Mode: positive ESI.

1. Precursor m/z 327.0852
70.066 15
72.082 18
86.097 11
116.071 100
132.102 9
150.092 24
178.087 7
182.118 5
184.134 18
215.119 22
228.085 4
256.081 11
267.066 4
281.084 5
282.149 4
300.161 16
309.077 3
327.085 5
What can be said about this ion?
By mass alone: 150.092 C9H12NO+, 132.102 C6H14NO2+, 116.071 C5H10NO2+, 86.097 C5H12N+, 72.082 C4H10N+, 70.066 C4H8N+. Ranked ion formulas (unconfirmed): C10H19N2O8S+, score 0.33; C12H16N4O5P+, score 0.13. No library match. tR 11.9 min.

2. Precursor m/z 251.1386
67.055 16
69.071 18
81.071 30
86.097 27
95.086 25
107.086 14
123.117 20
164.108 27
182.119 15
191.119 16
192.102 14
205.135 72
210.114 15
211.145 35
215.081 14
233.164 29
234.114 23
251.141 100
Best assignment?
Likely formula C13H18N2O3 ([M+H]+, ion C13H19N2O3+). Estimated probability 0.84. tR 11.9 min.
Assigned peaks: 67.055: C5H7+; 69.071: C5H9+; 81.071: C6H9+; 86.097: C5H12N+; 95.086: C7H11+; 107.086: C8H11+; 123.117: C9H15+; 164.108: C10H14NO+; 182.119: C10H16NO2+; 191.119: C11H15N2O+; 192.102: C11H14NO2+; 205.135: C12H17N2O+; 210.114: C11H16NO3+; 234.114: C13H16NO3+; 251.141: precursor
Possible structures for C13H18N2O3 [M+H]+ (probability): Heptabarb, CCC1(C2=CCCCCC2)C(=O)NC(=O)NC1=O 0.39; something else 0.61

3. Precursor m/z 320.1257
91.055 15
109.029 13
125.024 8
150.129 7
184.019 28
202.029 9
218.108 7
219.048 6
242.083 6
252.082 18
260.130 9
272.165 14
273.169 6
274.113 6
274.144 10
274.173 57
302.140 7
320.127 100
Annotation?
By mass alone: 150.129 C10H16N+, 125.024 C6H5O3+, 109.029 C6H5O2+, 91.055 C7H7+. Commonly read as 91.055 (benzyl or tropylium), though other structures fit. No confident formula. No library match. tR 11.9 min.

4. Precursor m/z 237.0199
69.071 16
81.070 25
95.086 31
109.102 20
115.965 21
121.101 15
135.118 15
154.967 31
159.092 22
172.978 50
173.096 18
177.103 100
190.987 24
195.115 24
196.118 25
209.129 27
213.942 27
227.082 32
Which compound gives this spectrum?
No confident formula. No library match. tR 11.9 min.

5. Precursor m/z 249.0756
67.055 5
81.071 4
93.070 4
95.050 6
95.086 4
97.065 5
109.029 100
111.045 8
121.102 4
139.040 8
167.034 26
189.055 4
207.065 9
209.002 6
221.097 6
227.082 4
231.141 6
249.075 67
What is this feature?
Ranked ion formulas (unconfirmed): C13H13O5+, score 0.83. If right, neutral C13H12O5, [M+H]+. If C13H13O5+: main product ions: 167.034 C8H7O4+, 139.040 C7H7O3+, 111.045 C6H7O2+, 109.029 C6H5O2+, 97.065 C6H9O+, 95.050 C6H7O+, 81.071 C6H9+, 67.055 C5H7+. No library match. tR 11.9 min.

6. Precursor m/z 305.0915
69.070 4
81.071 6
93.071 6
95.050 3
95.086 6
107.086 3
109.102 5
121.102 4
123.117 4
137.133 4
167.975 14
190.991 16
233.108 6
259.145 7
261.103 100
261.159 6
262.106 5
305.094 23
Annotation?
Mass differences fit CO2 to 261.103. Ranked ion formulas (unconfirmed): C18H13N2O3+, score 0.54; C10H17N4O5S+, score 0.24. If right, neutral C18H12N2O3, [M+H]+. If C18H13N2O3+: main product ions: 261.103 C17H13N2O+, 233.108 C16H13N2+. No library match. tR 11.9 min.

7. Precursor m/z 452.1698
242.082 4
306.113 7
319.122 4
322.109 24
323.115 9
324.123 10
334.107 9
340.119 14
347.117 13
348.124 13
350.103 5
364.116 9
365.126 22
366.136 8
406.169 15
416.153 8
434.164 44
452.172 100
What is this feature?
The ion is C25H26NO7+. tR 12.0 min.

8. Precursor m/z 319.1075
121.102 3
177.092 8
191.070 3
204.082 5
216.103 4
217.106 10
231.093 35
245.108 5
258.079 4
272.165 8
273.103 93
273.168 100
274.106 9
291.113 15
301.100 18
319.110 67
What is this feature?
Mass differences fit CO to 291.113, CH2O2 to 273.103. No confident formula. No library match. tR 12.0 min.

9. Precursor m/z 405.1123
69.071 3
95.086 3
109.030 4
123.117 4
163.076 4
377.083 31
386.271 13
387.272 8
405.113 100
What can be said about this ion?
Mass differences fit C2H4 to 377.083. By mass alone: 123.117 C9H15+, 95.086 C7H11+. No confident formula. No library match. tR 12.0 min.

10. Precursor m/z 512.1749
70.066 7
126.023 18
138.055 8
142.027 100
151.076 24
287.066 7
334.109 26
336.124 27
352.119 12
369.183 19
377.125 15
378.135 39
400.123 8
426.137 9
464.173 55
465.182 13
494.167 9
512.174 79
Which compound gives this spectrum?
Mass differences fit CH4S to 464.173. By mass alone: 70.066 C4H8N+. No confident formula. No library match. tR 12.0 min.

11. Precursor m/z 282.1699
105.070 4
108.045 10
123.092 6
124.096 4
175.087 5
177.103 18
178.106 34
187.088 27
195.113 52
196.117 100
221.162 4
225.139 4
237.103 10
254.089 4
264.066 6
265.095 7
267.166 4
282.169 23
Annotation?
By mass alone: 123.092 C7H11N2+, 108.045 C6H6NO+. No confident formula. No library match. tR 12.0 min.

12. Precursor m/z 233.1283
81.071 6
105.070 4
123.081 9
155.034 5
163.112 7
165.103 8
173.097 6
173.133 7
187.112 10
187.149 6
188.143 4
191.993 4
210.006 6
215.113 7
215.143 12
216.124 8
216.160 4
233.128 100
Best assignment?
Best ion formula, uncertain: C13H17N2O2+. tR 12.0 min.

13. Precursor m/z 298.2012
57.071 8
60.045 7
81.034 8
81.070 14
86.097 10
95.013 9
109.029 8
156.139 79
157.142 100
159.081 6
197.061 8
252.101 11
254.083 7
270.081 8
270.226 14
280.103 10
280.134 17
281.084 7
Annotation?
Likely formula C16H27NO4 ([M+H]+, ion C16H28NO4+). tR 12.0 min.

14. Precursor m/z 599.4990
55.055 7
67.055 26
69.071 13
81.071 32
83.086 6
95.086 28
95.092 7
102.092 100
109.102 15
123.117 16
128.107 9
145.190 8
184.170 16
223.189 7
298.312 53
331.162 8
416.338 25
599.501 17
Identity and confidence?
Ranked ion formulas (unconfirmed): C34H67N2O6+, score 0.78. If C34H67N2O6+: main product ions: 416.338 C23H46NO5+, 298.312 C19H40NO+, 184.170 C11H22NO+, 128.107 C7H14NO+, 123.117 C9H15+, 109.102 C8H13+, 102.092 C5H12NO+, 95.086 C7H11+, 83.086 C6H11+, 81.071 C6H9+, 69.071 C5H9+, 67.055 C5H7+, 55.055 C4H7+. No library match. tR 12.0 min.

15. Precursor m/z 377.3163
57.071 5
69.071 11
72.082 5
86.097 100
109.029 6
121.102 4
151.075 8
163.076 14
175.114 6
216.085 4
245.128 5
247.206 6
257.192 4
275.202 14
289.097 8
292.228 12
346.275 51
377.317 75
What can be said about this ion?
Mass differences fit CH5N to 346.275. Ranked ion formulas (unconfirmed): C23H41N2O2+, score 0.76. If right, neutral C23H40N2O2, [M+H]+. If C23H41N2O2+: assigned ions: 346.275 C22H36NO2+, 292.228 C18H30NO2+, 275.202 C18H27O2+, 163.076 C10H11O2+, 121.102 C9H13+, 109.029 C6H5O2+, 86.097 C5H12N+, 72.082 C4H10N+, 69.071 C5H9+, 57.071 C4H9+. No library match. tR 12.0 min.

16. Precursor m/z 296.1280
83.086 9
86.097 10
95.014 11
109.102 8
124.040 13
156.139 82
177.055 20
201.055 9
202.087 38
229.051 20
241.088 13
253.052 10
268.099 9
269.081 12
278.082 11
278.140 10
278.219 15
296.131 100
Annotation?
Likely formula C18H17NO3 ([M+H]+, ion C18H18NO3+). tR 12.0 min.

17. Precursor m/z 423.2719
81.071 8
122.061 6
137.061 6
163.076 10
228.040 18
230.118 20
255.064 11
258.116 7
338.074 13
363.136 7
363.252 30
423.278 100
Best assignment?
Mass differences fit C2H4O2 to 363.252. By mass alone: 137.061 C8H9O2+, 122.061 C7H8NO+. No confident formula. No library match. tR 12.0 min.

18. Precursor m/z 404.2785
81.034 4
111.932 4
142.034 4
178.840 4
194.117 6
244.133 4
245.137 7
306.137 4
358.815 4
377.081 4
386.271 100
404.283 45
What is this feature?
Mass differences fit H2O to 386.271. Ranked ion formulas (unconfirmed): C24H38NO4+, score 0.89. If right, neutral C24H37NO4, [M+H]+. If C24H38NO4+: assigned ions: 386.271 C24H36NO3+, 81.034 C5H5O+. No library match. tR 12.0 min.

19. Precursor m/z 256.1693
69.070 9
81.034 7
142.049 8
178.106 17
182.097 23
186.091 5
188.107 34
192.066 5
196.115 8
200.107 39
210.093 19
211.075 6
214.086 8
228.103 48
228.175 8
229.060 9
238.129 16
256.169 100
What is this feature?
Mass differences fit CO to 228.175, C4H8 to 200.107, C5H8 to 188.107. By mass alone: 81.034 C5H5O+, 69.070 C5H9+. No confident formula. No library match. tR 12.0 min.

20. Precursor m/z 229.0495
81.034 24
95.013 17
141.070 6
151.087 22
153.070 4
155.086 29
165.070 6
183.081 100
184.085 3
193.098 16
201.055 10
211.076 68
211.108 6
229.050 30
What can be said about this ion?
Mass differences fit CO to 201.055. By mass alone: 141.070 C11H9+, 95.013 C5H3O2+, 81.034 C5H5O+. No confident formula. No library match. tR 12.0 min.

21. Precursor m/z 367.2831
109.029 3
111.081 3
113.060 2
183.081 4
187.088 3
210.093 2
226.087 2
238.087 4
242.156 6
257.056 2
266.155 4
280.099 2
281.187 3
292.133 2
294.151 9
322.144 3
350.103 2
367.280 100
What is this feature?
By mass alone: 113.060 C6H9O2+, 111.081 C7H11O+, 109.029 C6H5O2+. No confident formula. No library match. tR 12.0 min.

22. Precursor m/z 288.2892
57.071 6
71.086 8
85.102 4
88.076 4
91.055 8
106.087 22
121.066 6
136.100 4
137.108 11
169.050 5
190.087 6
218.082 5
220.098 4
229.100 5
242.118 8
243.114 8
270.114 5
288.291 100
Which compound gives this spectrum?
Best ion formula, uncertain: C17H38NO2+. tR 12.0 min.

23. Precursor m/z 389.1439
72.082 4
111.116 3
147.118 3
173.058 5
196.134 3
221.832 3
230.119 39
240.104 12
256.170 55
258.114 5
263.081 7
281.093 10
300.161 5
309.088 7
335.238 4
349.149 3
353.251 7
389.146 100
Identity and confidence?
By mass alone: 147.118 C11H15+, 72.082 C4H10N+. No confident formula. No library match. tR 12.0 min.

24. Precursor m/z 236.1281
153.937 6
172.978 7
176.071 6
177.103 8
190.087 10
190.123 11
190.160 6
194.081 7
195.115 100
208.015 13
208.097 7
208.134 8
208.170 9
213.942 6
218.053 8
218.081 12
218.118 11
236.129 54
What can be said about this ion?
Best ion formula, uncertain: C13H18NO3+. This ion alone may not settle the call. tR 12.0 min.

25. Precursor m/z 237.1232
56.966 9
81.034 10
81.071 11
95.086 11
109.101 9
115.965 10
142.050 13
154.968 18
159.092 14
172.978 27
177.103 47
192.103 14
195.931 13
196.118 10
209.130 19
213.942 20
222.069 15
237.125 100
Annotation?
Best ion formula, uncertain: C12H17N2O3+. Estimated probability 0.85. tR 12.0 min.
Assigned peaks: 81.034: C5H5O+; 81.071: C6H9+; 95.086: C7H11+; 109.101: C8H13+; 142.050: C6H8NO3+; 159.092: C10H11N2+; 177.103: C10H13N2O+; 192.103: C11H14NO2+; 209.130: C11H17N2O2+; 237.125: precursor
Possible structures for C12H16N2O3 [M+H]+ (probability): Cyclobarbital, CCC1(C2=CCCCC2)C(=O)NC(=O)NC1=O 0.44; something else 0.56

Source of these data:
Source given for the study: cereal vinegar sediment (food)
Mass spectrometer: Q Exactive HF-X
Preparation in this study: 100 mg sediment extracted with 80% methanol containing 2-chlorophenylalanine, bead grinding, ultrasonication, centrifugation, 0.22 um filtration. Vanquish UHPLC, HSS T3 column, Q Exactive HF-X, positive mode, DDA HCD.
Sample metadata: method: positive mode, HSS T3, Q Exactive HF-X; extract: 80% methanol; material: cereal vinegar sediment
Dataset: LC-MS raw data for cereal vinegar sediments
